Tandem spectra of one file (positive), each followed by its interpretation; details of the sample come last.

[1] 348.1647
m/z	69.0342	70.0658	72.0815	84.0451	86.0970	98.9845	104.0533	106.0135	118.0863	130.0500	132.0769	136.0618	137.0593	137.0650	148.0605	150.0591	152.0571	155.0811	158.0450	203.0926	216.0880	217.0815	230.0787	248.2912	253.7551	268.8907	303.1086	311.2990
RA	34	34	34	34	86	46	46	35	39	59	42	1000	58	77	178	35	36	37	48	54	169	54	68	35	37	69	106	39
Precursor loses C2H7N to 303.1086. Low-mass fragments fit 136.0618 C5H6N5+, 130.0500 C5H8NO3+, 86.0970 C5H12N+. Often a marker: 136.0618 (protonated adenine); isomers are possible. Formula: undetermined. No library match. Elutes at 0.5 min.

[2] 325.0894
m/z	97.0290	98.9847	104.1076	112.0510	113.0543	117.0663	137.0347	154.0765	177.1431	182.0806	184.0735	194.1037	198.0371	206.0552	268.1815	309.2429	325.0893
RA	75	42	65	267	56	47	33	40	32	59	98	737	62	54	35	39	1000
Best ion formula, uncertain: C13H18NaO8+. A better scan would help confirm this. Elutes at 0.5 min.

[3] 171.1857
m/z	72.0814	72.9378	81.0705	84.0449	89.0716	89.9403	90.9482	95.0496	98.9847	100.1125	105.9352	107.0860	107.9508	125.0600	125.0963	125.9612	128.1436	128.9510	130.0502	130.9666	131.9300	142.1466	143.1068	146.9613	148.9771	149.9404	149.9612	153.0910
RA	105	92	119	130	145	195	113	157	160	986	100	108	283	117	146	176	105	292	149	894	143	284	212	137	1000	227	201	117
Best ion formula, uncertain: C10H23N2+. A better scan would help confirm this. Much of the strong signal is not assigned to this ion. Elutes at 0.5 min.

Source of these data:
Organism or sample type: Homo sapiens
Acquired on: Q Exactive
Study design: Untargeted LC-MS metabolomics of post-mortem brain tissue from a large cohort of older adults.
Material: brain tissue
Study: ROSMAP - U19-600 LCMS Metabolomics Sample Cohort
